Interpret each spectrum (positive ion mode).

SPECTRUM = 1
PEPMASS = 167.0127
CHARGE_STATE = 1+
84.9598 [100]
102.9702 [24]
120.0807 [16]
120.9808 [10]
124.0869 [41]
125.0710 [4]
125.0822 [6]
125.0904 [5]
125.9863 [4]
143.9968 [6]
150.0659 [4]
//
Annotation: Likely calcium adduct ion: CaC5H7N2O2+. Retention time: 295 s.

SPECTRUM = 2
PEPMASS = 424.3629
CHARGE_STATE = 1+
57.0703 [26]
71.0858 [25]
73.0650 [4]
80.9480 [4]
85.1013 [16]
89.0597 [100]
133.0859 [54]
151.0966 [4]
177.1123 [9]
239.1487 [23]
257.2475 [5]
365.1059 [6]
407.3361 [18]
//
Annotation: Tentatively Laureth-5, CCCCCCCCCCCCOCCOCCOCCOCCOCCO or a related isomer (C22H46O6, [M+NH4]+). Likely class: Organooxygen compounds. Retention time: 296 s.
Structure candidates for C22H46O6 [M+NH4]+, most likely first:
  Laureth-5, CCCCCCCCCCCCOCCOCCOCCOCCOCCO 69%
  CCCCCC(C)CCCCCOCCOCCOCCOCCOCCO 7%
  CCCCCCCCC(C)CCOCCOCCOCCOCCOCCO 6%
  CCCCCCC(C)CCCCOCCOCCOCCOCCOCCO 3%
  not listed 15%
Peak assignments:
  57.0703 C4H9+
  71.0858 C5H11+
  73.0650 C4H9O+
  85.1013 C6H13+
  151.0966 C6H15O4+
  239.1487 C10H23O6+
  407.3361 C22H47O6+ (NH3 lost)

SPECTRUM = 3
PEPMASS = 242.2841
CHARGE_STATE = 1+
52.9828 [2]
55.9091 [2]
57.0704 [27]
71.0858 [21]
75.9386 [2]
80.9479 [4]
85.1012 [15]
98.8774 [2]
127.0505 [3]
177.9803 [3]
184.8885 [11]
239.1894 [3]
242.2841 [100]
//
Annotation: The ion is C16H36N+. Likely class: Organonitrogen compounds. A better scan would help confirm this. Retention time: 298 s.
Peak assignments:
  57.0704 C4H9+
  71.0858 C5H11+
  85.1012 C6H13+
  242.2841 C16H36N+ precursor

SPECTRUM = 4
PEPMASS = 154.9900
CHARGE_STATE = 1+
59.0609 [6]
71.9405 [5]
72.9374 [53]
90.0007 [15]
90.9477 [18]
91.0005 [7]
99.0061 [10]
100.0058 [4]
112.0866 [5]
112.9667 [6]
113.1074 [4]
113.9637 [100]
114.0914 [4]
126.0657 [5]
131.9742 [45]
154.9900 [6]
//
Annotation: Reads as inorganic or metal-containing ion. Retention time: 298 s.

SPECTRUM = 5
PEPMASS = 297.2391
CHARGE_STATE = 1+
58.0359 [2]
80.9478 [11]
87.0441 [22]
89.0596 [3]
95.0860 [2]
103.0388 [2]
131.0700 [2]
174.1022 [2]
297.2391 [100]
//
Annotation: Likely 2-(2-dodecoxyethoxy)ethanol, CCCCCCCCCCCCOCCOCCO or a close isomer (C16H34O3, [M+Na]+). Likely class: Organooxygen compounds. This ion alone may not settle the call. Retention time: 298 s.
Peak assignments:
  87.0441 C4H7O2+
  95.0860 C7H11+
  297.2391 C16H34NaO3+ precursor

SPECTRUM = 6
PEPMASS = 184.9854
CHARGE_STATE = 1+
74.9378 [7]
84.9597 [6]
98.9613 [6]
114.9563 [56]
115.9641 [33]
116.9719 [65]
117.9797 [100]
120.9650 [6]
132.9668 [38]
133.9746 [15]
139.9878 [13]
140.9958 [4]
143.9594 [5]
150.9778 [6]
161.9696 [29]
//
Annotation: Reads as inorganic or metal-containing ion. Retention time: 299 s.

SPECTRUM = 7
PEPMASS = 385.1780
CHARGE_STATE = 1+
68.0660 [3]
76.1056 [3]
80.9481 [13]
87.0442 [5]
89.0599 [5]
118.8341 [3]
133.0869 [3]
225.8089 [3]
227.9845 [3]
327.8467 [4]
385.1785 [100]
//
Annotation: Low-mass fragments fit 89.0599 C4H9O2+, 87.0442 C4H7O2+. Possible markers: 89.0599 (polyethylene glycol unit). Retention time: 299 s.

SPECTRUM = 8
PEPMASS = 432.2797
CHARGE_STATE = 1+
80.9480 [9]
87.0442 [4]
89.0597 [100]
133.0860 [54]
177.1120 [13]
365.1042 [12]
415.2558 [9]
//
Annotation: [M+NH4]+ of C18H38O10, probably Nonaethylene glycol, OCCOCCOCCOCCOCCOCCOCCOCCOCCO. Likely class: Organooxygen compounds. Retention time: 300 s.
Structure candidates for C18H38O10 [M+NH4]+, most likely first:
  Nonaethylene glycol, OCCOCCOCCOCCOCCOCCOCCOCCOCCO 86%
  not listed 14%
Peak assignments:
  87.0442 C4H7O2+
  89.0597 C4H9O2+ (*CCOCCO)
  177.1120 C8H17O4+ (*CCOCCOCCOCCO)
  415.2558 C18H39O10+ (NH3 lost)

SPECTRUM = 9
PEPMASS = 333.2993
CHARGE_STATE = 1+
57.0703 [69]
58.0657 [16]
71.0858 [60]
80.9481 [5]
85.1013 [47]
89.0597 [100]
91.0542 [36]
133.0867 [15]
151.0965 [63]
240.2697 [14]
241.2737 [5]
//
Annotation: Tentatively 2-[2-(2-tridecoxyethoxy)ethoxy]ethanol, CCCCCCCCCCCCCOCCOCCOCCO or a related isomer (C19H40O4, [M+H]+). Likely class: Organooxygen compounds. Retention time: 300 s.
Structure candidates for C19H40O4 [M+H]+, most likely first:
  2-[2-(2-tridecoxyethoxy)ethoxy]ethanol, CCCCCCCCCCCCCOCCOCCOCCO 57%
  2-[2-[2-(11-methyldodecoxy)ethoxy]ethoxy]ethanol, CC(C)CCCCCCCCCCOCCOCCOCCO 6%
  not listed 37%
Peak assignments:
  57.0703 C4H9+
  71.0858 C5H11+
  85.1013 C6H13+
  91.0542 C7H7+
  151.0965 C6H15O4+

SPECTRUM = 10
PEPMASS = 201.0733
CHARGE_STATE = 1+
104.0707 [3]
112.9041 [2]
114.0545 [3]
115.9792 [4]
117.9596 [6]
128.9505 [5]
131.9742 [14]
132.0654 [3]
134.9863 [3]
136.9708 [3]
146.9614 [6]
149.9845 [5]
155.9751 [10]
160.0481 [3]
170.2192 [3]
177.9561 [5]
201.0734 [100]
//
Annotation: Reads as inorganic or metal-containing ion. A better scan would help confirm this. Retention time: 301 s.

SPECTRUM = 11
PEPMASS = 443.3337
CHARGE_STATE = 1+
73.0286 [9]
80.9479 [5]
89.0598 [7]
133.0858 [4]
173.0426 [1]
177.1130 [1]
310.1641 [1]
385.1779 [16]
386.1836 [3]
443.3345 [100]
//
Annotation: The ion is C23H48NaO6+. This ion alone may not settle the call. Retention time: 301 s.

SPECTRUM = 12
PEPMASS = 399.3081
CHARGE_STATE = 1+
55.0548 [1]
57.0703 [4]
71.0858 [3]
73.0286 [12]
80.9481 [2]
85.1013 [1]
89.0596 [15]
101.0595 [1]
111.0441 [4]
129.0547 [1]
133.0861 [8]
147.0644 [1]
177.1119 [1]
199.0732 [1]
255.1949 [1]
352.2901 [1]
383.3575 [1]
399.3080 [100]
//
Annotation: Tentatively 2-[2-[2-(2-tridecoxyethoxy)ethoxy]ethoxy]ethanol, CCCCCCCCCCCCCOCCOCCOCCOCCO or a related isomer (C21H44O5, [M+Na]+). Likely class: Organooxygen compounds. This ion alone may not settle the call. Retention time: 301 s.
Peak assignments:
  55.0548 C4H7+
  57.0703 C4H9+
  71.0858 C5H11+
  73.0286 C3H5O2+
  85.1013 C6H13+
  101.0595 C5H9O2+
  111.0441 C6H7O2+
  129.0547 C6H9O3+
  147.0644 C6H11O4+
  399.3080 C21H44NaO5+ precursor

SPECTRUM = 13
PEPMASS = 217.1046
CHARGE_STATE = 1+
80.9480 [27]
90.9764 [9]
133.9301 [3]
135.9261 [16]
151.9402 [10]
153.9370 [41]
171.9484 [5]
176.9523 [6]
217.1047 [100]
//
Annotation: Reads as inorganic or metal-containing ion. Retention time: 301 s.

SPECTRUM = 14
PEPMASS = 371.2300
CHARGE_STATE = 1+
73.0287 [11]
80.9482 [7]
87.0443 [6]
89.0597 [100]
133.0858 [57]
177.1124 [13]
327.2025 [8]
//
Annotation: Likely Octaethylene glycol, OCCOCCOCCOCCOCCOCCOCCOCCO or a close isomer (C16H34O9, [M+H]+). Retention time: 303 s.
Structure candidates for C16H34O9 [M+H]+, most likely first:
  Octaethylene glycol, OCCOCCOCCOCCOCCOCCOCCOCCO 46%
  not listed 54%
Peak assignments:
  73.0287 C3H5O2+
  87.0443 C4H7O2+
  89.0597 C4H9O2+
  177.1124 C8H17O4+
  327.2025 C14H31O8+ (C2H4O lost)

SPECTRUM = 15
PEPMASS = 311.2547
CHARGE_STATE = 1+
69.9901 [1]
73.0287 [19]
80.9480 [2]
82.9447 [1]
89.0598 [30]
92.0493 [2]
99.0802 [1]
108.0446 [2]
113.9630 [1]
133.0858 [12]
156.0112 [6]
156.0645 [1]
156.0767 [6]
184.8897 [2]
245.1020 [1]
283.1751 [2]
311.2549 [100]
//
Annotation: Low-mass fragments fit 108.0446 C6H6NO+, 92.0493 C6H6N+, 89.0598 C4H9O2+, 73.0287 C3H5O2+. Possible markers: 89.0598 (polyethylene glycol unit). Retention time: 304 s.

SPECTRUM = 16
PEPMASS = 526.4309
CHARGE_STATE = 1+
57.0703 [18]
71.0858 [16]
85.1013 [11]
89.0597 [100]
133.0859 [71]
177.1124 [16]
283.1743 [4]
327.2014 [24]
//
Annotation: Likely CCCCCCCCCCCCCOCCOCCOCCOCCOCCOCCOCCO or a close isomer (C27H56O8, [M+NH4]+). Likely class: Organooxygen compounds. Retention time: 304 s.
Structure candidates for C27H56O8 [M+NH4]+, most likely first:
  CCCCCCCCCCCCCOCCOCCOCCOCCOCCOCCOCCO 70%
  CC(C)CCCCCCCCCCOCCOCCOCCOCCOCCOCCOCCO 4%
  not listed 26%
Peak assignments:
  57.0703 C4H9+
  71.0858 C5H11+
  85.1013 C6H13+
  283.1743 C12H27O7+
  327.2014 C14H31O8+

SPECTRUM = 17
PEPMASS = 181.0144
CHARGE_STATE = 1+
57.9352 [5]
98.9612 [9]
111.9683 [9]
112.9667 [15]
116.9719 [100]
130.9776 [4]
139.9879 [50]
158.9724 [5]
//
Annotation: Reads as inorganic or metal-containing ion. Retention time: 305 s.

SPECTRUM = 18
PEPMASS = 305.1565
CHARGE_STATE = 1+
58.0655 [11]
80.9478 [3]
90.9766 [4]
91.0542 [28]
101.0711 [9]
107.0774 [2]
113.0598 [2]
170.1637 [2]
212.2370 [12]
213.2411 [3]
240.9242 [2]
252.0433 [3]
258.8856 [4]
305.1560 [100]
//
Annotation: The ion is C12H26NaO7+. This ion alone may not settle the call. Retention time: 306 s.

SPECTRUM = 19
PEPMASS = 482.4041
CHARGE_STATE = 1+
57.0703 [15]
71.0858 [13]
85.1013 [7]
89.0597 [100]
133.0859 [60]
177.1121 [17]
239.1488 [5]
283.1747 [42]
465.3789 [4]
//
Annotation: Likely formula C25H52O7 ([M+NH4]+, ion C25H56NO7+). Likely class: Organooxygen compounds. Retention time: 306 s.
Structure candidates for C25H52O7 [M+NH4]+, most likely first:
  CCCCCCCCCCCCCOCCOCCOCCOCCOCCOCCO 27%
  CCCCCCCCCCCC(C)OCCOCCOCCOCCOCCOCCO (in silico) 8%
  not listed 65%
Peak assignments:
  57.0703 C4H9+
  71.0858 C5H11+
  85.1013 C6H13+
  239.1488 C10H23O6+
  283.1747 C12H27O7+
  465.3789 C25H53O7+ (NH3 lost)

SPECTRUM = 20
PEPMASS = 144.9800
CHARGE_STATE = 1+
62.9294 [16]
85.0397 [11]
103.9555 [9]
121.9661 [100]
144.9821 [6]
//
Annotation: Reads as inorganic or metal-containing ion. A better scan would help confirm this. Retention time: 306 s.

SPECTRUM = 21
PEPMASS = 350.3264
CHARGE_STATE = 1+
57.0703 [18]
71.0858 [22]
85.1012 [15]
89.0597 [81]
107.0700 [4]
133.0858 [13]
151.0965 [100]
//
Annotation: Tentatively 2-[2-(2-tridecoxyethoxy)ethoxy]ethanol, CCCCCCCCCCCCCOCCOCCOCCO or a related isomer (C19H40O4, [M+NH4]+). Likely class: Organooxygen compounds. Retention time: 307 s.
Structure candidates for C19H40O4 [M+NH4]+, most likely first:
  2-[2-(2-tridecoxyethoxy)ethoxy]ethanol, CCCCCCCCCCCCCOCCOCCOCCO 58%
  2-[2-[2-(11-methyldodecoxy)ethoxy]ethoxy]ethanol, CC(C)CCCCCCCCCCOCCOCCOCCO 7%
  not listed 35%
Peak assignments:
  57.0703 C4H9+
  71.0858 C5H11+
  85.1012 C6H13+
  107.0700 C4H11O3+
  151.0965 C6H15O4+

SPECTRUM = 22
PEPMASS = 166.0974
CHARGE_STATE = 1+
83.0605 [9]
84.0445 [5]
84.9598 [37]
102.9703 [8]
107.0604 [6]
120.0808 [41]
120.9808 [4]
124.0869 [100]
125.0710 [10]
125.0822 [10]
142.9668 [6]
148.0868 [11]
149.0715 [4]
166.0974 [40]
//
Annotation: Likely formula C8H11N3O ([M+H]+, ion C8H12N3O+). Retention time: 308 s.
Peak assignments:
  83.0605 C4H7N2+ (C4H5NO lost)
  84.0445 C4H6NO+ (C4H6N2 lost)
  107.0604 C6H7N2+ (C2H5NO lost)
  124.0869 C6H10N3+ (C2H2O lost)
  125.0710 C6H9N2O+ (C2H3N lost)
  148.0868 C8H10N3+ (H2O lost)
  149.0715 C8H9N2O+ (NH3 lost)
  166.0974 C8H12N3O+ precursor

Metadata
Source given for the study: environmental samples
Instrument: Q Exactive
Preparation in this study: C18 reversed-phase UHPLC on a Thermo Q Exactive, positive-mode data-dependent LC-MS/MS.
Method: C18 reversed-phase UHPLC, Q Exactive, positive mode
Study: EMP 500 Metabolomics
